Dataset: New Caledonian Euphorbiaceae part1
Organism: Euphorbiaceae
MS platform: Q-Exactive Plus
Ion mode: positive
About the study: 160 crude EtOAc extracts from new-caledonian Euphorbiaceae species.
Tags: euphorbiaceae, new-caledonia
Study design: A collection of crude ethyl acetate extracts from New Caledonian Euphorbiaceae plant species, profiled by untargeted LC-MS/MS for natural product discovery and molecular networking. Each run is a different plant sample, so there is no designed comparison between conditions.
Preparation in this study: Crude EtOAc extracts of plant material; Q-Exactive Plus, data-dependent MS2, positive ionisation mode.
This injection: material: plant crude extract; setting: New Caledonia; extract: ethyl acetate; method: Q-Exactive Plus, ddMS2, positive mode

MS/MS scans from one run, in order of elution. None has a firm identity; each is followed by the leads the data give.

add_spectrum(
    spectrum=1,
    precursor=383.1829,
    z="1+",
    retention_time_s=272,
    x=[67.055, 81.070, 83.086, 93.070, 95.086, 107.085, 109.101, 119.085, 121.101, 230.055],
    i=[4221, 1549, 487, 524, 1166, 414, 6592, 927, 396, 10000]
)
Low-mass fragments fit 119.085 C9H11+, 109.101 C8H13+, 95.086 C7H11+, 93.070 C7H9+, 81.070 C6H9+, 67.055 C5H7+. No formula scored well. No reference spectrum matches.

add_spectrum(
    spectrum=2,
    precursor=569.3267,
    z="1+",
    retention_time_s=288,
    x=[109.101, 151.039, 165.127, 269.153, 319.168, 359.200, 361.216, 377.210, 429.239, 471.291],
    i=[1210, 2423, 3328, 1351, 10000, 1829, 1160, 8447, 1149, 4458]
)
Low-mass fragments fit 109.101 C8H13+. No formula scored well. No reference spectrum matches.

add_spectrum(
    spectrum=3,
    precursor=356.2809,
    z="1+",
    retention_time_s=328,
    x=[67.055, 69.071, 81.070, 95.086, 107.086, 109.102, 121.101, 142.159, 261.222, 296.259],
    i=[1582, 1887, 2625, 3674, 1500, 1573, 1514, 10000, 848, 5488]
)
Low-mass fragments fit 142.159 C9H20N+, 109.102 C8H13+, 107.086 C8H11+, 95.086 C7H11+, 81.070 C6H9+, 69.071 C5H9+, 67.055 C5H7+. No formula scored well. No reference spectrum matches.

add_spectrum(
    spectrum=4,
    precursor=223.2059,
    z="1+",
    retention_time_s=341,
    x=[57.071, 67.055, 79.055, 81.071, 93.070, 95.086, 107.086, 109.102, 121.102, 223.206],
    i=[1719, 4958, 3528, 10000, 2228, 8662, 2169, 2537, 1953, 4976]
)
Low-mass fragments fit 109.102 C8H13+, 107.086 C8H11+, 95.086 C7H11+, 93.070 C7H9+, 81.071 C6H9+, 79.055 C6H7+, 67.055 C5H7+. No formula scored well. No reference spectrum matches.

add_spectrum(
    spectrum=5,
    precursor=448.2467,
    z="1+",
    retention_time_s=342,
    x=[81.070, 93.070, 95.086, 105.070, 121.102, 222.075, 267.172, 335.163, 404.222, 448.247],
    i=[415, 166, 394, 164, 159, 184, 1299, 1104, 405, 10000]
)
Low-mass fragments fit 105.070 C8H9+, 95.086 C7H11+, 93.070 C7H9+, 81.070 C6H9+. No formula scored well. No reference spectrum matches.

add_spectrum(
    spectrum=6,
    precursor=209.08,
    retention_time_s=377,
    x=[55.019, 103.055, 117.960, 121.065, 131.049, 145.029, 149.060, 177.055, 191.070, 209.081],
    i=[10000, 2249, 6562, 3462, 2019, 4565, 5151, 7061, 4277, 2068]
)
Low-mass fragments fit 121.065 C8H9O+, 103.055 C8H7+, 55.019 C3H3O+. No formula scored well. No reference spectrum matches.

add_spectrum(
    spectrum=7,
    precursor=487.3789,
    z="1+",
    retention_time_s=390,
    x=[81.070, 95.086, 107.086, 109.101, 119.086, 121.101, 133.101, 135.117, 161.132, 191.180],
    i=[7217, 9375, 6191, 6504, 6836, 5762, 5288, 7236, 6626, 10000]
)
Low-mass fragments fit 161.132 C12H17+, 119.086 C9H11+, 109.101 C8H13+, 107.086 C8H11+, 95.086 C7H11+, 81.070 C6H9+. No formula scored well. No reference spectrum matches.

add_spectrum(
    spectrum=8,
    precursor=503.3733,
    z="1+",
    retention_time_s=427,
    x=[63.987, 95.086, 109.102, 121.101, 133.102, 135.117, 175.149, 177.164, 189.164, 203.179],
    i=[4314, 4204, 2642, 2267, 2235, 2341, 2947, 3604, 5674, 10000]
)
Low-mass fragments fit 109.102 C8H13+, 95.086 C7H11+. No formula scored well. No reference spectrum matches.
